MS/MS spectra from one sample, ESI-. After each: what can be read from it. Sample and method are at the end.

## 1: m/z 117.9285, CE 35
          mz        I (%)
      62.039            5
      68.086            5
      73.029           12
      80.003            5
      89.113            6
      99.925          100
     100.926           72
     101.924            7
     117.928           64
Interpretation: Reads as inorganic or metal-containing ion. (p = 0.80). Retention 522 s.

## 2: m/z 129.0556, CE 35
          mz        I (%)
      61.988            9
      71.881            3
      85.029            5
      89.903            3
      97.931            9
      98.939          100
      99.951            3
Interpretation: Composition C6H9O3-; not identified further. This scan alone may not settle the call. Much of the strong signal is not assigned to this ion. Retention 524 s.

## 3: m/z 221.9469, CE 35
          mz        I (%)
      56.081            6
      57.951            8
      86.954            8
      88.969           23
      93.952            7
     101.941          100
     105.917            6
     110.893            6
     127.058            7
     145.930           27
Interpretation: Reads as inorganic or metal-containing ion. (p = 0.80). Retention 522 s.

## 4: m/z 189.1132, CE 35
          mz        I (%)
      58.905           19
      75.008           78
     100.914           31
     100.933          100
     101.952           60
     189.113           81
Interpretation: Tentative composition C9H17O4-. Much of the strong signal is not assigned to this ion. Retention 523 s.

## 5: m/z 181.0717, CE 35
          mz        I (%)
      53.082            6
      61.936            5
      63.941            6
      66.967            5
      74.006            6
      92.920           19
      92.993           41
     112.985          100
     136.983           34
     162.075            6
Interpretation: Tentative composition C6H13O6-. Much of the strong signal is not assigned to this ion. Retention 521 s.

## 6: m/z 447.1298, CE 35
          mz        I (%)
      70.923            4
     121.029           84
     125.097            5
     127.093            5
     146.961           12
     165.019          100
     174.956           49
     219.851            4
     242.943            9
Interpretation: Tentative composition C22H23O10-. (p = 0.71). Retention 523 s.
Peak formulas, by exact mass: 121.029: C7H5O2-; 125.097: C8H13O-; 165.019: C8H5O4-

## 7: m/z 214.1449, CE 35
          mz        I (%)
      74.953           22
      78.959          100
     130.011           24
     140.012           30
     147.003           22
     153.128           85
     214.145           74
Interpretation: Tentative composition C11H20NO3-. Much of the strong signal is not assigned to this ion. Retention 519 s.

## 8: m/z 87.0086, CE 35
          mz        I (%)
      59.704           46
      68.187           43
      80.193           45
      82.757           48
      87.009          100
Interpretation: Composition C3H3O3-; not identified further. Possibly formed in the source. Much of the strong signal is not assigned to this ion. Retention 524 s.

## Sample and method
Species: Homo sapiens
MS platform: Thermo Fusion Tribrid Orbitrap
Treatment: none (non-IBD control)
Clinical group: non-IBD control
Material: colon biopsy
Sample: factor: Control; chromatography: Reversed phase; ACQUITY UPLC CSH C18 (100 x 1 mm, 1.7 um); sample source: Biopsy
Title: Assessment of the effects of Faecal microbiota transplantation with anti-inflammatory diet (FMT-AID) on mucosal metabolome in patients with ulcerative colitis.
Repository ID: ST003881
